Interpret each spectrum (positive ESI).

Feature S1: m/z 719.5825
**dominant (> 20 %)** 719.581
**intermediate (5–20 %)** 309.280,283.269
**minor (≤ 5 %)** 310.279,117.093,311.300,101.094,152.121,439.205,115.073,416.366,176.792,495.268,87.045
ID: Not annotated. Eluted at 501 s.

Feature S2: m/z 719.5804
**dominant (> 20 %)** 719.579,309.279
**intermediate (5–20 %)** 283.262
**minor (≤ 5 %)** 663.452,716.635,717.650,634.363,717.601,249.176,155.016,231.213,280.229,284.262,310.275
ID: No confident match or formula. Eluted at 500 s.

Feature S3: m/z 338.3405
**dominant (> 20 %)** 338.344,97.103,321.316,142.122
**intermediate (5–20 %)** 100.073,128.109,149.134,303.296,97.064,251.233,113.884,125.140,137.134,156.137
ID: Ion formula probably C22H44NO+. Eluted at 481 s.

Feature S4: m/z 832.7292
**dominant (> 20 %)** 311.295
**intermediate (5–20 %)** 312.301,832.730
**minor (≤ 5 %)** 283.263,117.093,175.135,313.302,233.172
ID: Tentatively CCCCCCCCCCCCCCCCCC(=O)OCCOCCOCCOCCOCCOCCOC(=O)CCCCCCCCCCCCCCCCC or a related isomer (C48H94O9, [M+NH4]+). Confidence 0.50. Eluted at 493 s.
Chance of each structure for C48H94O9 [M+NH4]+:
- CCCCCCCCCCCCCCCCCC(=O)OCCOCCOCCOCCOCCOCCOC(=O)CCCCCCCCCCCCCCCCC, p=50%
- not listed, p=50%
Assigned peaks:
- 832.730 = C48H98NO9+ precursor
- 311.295 = C20H39O2+
- 283.263 = C18H35O2+

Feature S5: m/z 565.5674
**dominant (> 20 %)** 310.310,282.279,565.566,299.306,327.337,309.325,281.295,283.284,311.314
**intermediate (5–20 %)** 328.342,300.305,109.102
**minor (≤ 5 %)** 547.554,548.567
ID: [M+H]+ of C36H72N2O2; probably N-[2-(hexadecanoylamino)ethyl]octadecanamide, CCCCCCCCCCCCCCCCCC(=O)NCCNC(=O)CCCCCCCCCCCCCCC or a near isomer. Confidence 0.73. Eluted at 497 s.
Chance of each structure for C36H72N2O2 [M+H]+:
- N-[2-(hexadecanoylamino)ethyl]octadecanamide, CCCCCCCCCCCCCCCCCC(=O)NCCNC(=O)CCCCCCCCCCCCCCC, p=73%
- not listed, p=27%
Assigned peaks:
- 565.566 = C36H73N2O2+ precursor
- 327.337 = C20H43N2O+
- 310.310 = C20H40NO+
- 309.325 = C20H41N2+
- 299.306 = C18H39N2O+
- 282.279 = C18H36NO+
- 281.295 = C18H37N2+

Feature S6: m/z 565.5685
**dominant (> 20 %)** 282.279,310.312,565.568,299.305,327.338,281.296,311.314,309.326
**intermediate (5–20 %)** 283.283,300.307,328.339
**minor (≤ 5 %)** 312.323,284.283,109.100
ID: [M+H]+ of C36H72N2O2; probably N-[2-(hexadecanoylamino)ethyl]octadecanamide, CCCCCCCCCCCCCCCCCC(=O)NCCNC(=O)CCCCCCCCCCCCCCC or a near isomer. Class: Fatty Acyls. Confidence 0.73. Eluted at 495 s.
Chance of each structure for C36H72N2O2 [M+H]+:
- N-[2-(hexadecanoylamino)ethyl]octadecanamide, CCCCCCCCCCCCCCCCCC(=O)NCCNC(=O)CCCCCCCCCCCCCCC, p=73%
- not listed, p=27%
Assigned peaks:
- 565.568 = C36H73N2O2+ precursor
- 327.338 = C20H43N2O+
- 310.312 = C20H40NO+
- 309.326 = C20H41N2+
- 299.305 = C18H39N2O+
- 282.279 = C18H36NO+
- 281.296 = C18H37N2+

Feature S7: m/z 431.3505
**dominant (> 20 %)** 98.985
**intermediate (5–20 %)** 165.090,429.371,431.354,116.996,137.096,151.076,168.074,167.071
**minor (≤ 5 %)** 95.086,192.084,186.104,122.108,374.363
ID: Ion formula probably C28H47O3+. This scan alone may not settle the call. Some main peaks are unassigned, so the spectrum may be mixed. Eluted at 492 s.

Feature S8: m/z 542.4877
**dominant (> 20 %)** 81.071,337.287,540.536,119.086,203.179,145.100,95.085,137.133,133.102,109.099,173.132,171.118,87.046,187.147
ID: Not annotated. Eluted at 503 s.

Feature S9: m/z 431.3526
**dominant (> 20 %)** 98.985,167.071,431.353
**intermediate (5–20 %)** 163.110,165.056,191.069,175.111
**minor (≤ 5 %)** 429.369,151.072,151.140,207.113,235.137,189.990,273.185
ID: Ion formula C28H47O3+; adduct and structure open. This scan alone may not settle the call. Some main peaks are unassigned, so the spectrum may be mixed. Eluted at 497 s.

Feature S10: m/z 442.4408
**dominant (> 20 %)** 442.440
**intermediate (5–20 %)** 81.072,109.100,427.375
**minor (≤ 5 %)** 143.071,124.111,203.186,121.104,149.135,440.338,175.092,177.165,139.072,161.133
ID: Unassigned. Eluted at 461 s.

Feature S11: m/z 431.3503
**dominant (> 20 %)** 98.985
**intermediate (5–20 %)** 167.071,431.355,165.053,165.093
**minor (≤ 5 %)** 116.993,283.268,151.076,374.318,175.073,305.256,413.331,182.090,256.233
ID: Ion formula probably C28H47O3+. This scan alone may not settle the call. Some main peaks are unassigned, so the spectrum may be mixed. Eluted at 488 s.

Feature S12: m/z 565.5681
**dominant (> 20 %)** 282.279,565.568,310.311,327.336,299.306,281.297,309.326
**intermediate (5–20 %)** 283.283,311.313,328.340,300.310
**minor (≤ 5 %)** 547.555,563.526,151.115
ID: [M+H]+ of C36H72N2O2; probably N-[2-(hexadecanoylamino)ethyl]octadecanamide, CCCCCCCCCCCCCCCCCC(=O)NCCNC(=O)CCCCCCCCCCCCCCC or a near isomer. Class: Fatty Acyls. Confidence 0.73. Eluted at 494 s.
Chance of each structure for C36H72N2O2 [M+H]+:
- N-[2-(hexadecanoylamino)ethyl]octadecanamide, CCCCCCCCCCCCCCCCCC(=O)NCCNC(=O)CCCCCCCCCCCCCCC, p=73%
- not listed, p=27%
Assigned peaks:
- 565.568 = C36H73N2O2+ precursor
- 327.336 = C20H43N2O+
- 310.311 = C20H40NO+
- 309.326 = C20H41N2+
- 299.306 = C18H39N2O+
- 282.279 = C18H36NO+

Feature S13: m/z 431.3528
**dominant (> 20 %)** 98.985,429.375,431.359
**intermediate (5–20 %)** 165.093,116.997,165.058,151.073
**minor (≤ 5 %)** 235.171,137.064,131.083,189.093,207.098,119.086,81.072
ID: Ion formula probably C28H47O3+. This scan alone may not settle the call. Some main peaks are unassigned, so the spectrum may be mixed. Eluted at 496 s.

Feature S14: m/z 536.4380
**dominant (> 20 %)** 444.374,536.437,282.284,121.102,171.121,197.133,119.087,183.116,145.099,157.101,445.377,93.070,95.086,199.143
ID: Unassigned. Eluted at 509 s.

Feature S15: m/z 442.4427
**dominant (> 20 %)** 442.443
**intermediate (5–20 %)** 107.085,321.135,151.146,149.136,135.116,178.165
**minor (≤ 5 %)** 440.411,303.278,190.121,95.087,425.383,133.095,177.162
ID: Not annotated. Eluted at 458 s.

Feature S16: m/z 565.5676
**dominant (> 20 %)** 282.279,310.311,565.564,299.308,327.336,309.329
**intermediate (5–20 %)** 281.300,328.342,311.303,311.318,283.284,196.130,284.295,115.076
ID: [M+H]+ of C36H72N2O2; probably N-[2-(hexadecanoylamino)ethyl]octadecanamide, CCCCCCCCCCCCCCCCCC(=O)NCCNC(=O)CCCCCCCCCCCCCCC or a near isomer. Confidence 0.71. Eluted at 485 s.
Chance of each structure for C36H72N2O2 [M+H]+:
- N-[2-(hexadecanoylamino)ethyl]octadecanamide, CCCCCCCCCCCCCCCCCC(=O)NCCNC(=O)CCCCCCCCCCCCCCC, p=71%
- not listed, p=29%
Assigned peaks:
- 565.564 = C36H73N2O2+ precursor
- 327.336 = C20H43N2O+
- 310.311 = C20H40NO+
- 284.295 = C18H38NO+
- 282.279 = C18H36NO+
- 115.076 = C6H11O2+

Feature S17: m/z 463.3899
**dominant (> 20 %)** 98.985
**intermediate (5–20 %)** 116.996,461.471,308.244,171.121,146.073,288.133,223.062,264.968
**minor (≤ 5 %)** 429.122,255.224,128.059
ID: Ion formula probably C26H56O4P+. This scan alone may not settle the call. Eluted at 505 s.

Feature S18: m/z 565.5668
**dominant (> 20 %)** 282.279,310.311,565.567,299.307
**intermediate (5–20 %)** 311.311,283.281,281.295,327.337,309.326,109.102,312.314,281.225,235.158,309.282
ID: [M+H]+ of C36H72N2O2; probably N-[2-(hexadecanoylamino)ethyl]octadecanamide, CCCCCCCCCCCCCCCCCC(=O)NCCNC(=O)CCCCCCCCCCCCCCC or a near isomer. Class: Fatty Acyls. Confidence 0.75. Eluted at 487 s.
Chance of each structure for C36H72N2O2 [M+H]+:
- N-[2-(hexadecanoylamino)ethyl]octadecanamide, CCCCCCCCCCCCCCCCCC(=O)NCCNC(=O)CCCCCCCCCCCCCCC, p=75%
- not listed, p=25%
Assigned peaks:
- 565.567 = C36H73N2O2+ precursor
- 327.337 = C20H43N2O+
- 310.311 = C20H40NO+
- 309.326 = C20H41N2+
- 299.307 = C18H39N2O+
- 282.279 = C18H36NO+
- 281.295 = C18H37N2+

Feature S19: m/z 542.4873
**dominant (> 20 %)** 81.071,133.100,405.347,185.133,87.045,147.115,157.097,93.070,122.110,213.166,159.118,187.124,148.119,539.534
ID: Unassigned. Eluted at 508 s.

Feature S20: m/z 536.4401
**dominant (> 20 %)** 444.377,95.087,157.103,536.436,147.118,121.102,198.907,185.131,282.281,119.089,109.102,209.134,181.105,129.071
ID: No annotation. Eluted at 477 s.

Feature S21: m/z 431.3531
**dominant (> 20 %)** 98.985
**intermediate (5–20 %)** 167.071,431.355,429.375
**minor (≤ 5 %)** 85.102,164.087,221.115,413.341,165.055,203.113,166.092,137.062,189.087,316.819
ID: Ion formula C28H47O3+; adduct and structure open. This scan alone may not settle the call. Some main peaks are unassigned, so the spectrum may be mixed. Eluted at 490 s.

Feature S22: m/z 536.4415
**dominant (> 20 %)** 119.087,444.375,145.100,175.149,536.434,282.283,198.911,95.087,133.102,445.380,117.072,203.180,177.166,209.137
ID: Not annotated. Eluted at 476 s.

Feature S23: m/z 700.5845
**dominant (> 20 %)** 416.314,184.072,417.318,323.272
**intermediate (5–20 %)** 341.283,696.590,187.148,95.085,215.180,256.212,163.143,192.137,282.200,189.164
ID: No confident match or formula. Eluted at 453 s.

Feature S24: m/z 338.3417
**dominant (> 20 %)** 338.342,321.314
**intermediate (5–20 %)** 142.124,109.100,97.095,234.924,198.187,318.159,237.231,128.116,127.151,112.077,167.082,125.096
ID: Ion formula C22H44NO+; adduct and structure open. Some main peaks are unassigned, so the spectrum may be mixed. Eluted at 494 s.

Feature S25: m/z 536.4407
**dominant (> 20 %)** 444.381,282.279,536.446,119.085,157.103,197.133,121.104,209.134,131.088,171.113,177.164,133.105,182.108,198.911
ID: No confident match or formula. Eluted at 474 s.

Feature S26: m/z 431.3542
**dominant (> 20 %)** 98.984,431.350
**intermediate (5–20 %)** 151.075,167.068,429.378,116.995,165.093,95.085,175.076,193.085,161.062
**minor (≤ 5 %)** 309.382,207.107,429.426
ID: Ion formula probably C28H47O3+. This scan alone may not settle the call. Some main peaks are unassigned, so the spectrum may be mixed. Eluted at 495 s.

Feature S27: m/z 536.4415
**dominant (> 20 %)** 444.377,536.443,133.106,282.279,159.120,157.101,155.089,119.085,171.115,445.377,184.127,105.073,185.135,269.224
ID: Neutral losses: C3H9NO2 to 445.377. Eluted at 469 s.

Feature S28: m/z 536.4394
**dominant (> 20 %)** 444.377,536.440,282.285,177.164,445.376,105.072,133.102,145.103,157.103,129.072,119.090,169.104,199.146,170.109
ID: Neutral losses: C3H9NO2 to 445.376. Eluted at 475 s.

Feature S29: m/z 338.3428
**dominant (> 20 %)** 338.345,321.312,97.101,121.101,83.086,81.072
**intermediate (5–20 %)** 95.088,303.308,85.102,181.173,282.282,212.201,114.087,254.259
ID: No annotation. Eluted at 483 s.

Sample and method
MS platform: maXis
Run type: blank
Method: RP C18 LC-MS/MS positive, maXis qTOF
Data set: AMG 500 antibiotics 09222016
Accession: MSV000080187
